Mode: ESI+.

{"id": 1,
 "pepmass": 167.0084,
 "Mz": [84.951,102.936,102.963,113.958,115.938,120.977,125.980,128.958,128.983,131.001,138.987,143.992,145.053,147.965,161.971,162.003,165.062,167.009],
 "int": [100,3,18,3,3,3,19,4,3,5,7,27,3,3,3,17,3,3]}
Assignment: Reads as inorganic or metal-containing ion. Confidence 0.80. Retention 12.4 min.

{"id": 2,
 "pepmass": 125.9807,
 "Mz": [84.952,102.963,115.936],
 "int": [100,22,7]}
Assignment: Reads as inorganic or metal-containing ion. This scan alone may not settle the call. Confidence 0.69. Retention 12.4 min.

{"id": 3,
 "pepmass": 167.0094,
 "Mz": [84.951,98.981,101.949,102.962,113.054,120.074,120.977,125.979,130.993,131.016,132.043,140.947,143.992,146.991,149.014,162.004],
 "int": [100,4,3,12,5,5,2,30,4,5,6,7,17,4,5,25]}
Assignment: Reads as inorganic or metal-containing ion. Confidence 0.80. Retention 12.5 min.

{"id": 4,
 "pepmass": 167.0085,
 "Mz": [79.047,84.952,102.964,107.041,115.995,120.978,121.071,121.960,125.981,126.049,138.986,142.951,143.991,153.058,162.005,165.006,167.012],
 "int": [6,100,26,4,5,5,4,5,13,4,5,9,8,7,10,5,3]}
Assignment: Reads as inorganic or metal-containing ion. Confidence 0.80. Retention 12.5 min.

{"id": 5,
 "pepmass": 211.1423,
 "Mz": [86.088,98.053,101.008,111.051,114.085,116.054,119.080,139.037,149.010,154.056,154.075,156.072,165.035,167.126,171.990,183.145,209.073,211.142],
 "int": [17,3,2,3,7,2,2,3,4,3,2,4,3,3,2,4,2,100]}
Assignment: Ion formula probably C11H19N2O2+. This scan alone may not settle the call. Retention 12.9 min.

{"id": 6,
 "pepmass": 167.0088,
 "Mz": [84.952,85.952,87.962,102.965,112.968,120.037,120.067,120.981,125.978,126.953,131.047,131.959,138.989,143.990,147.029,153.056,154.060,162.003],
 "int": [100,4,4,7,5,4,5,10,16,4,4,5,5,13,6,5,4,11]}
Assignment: Reads as inorganic or metal-containing ion. Confidence 0.80. Retention 12.4 min.

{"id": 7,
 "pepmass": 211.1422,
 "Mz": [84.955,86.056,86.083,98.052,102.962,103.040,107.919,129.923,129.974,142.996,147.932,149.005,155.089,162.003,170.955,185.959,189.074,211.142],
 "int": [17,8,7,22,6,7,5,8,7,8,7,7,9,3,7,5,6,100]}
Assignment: Ion formula probably C11H19N2O2+. This scan alone may not settle the call. Retention 12.4 min.

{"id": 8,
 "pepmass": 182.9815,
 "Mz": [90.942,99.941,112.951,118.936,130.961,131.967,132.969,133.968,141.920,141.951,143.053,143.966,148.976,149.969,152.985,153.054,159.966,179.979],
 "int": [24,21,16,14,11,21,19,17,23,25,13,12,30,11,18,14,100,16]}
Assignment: Reads as inorganic or metal-containing ion. This scan alone may not settle the call. Confidence 0.77. Retention 12.6 min.

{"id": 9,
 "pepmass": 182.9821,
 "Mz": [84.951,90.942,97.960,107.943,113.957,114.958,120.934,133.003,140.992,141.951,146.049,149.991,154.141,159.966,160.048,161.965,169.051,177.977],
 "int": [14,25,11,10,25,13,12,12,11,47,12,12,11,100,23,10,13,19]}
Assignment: Reads as inorganic or metal-containing ion. This scan alone may not settle the call. Confidence 0.73. Retention 12.5 min.

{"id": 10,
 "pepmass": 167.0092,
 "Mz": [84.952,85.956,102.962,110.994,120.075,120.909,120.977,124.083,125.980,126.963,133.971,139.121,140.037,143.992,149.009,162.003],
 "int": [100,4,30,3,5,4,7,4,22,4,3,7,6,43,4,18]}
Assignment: Reads as inorganic or metal-containing ion. Confidence 0.80. Retention 12.4 min.

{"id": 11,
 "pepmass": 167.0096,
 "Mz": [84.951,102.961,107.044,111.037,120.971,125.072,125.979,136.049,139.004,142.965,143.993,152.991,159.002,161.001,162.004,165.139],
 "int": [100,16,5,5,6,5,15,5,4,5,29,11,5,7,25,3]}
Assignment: Reads as inorganic or metal-containing ion. Confidence 0.80. Retention 12.4 min.

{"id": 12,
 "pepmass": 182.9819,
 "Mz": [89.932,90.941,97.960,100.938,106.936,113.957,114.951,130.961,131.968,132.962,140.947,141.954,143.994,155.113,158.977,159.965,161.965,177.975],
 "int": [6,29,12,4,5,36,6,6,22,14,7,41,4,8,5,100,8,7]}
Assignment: Reads as inorganic or metal-containing ion. Confidence 0.80. Retention 12.3 min.

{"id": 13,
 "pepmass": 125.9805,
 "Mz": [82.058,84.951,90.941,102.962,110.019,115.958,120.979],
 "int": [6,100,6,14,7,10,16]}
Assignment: Reads as inorganic or metal-containing ion. Confidence 0.80. Retention 12.4 min.

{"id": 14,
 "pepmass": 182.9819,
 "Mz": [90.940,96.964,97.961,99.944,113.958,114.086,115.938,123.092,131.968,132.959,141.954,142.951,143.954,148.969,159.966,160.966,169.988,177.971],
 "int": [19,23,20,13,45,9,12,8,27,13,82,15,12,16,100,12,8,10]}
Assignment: Reads as inorganic or metal-containing ion. Confidence 0.80. Retention 12.3 min.

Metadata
Study organism: Homo sapiens
Mass spectrometer: maXis
Method: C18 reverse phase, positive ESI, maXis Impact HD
Extract: SPE, 100% methanol elution
Setting: aerobic
Medium: tryptic soy broth
Material: culture supernatant
Title: HMP cultures full set
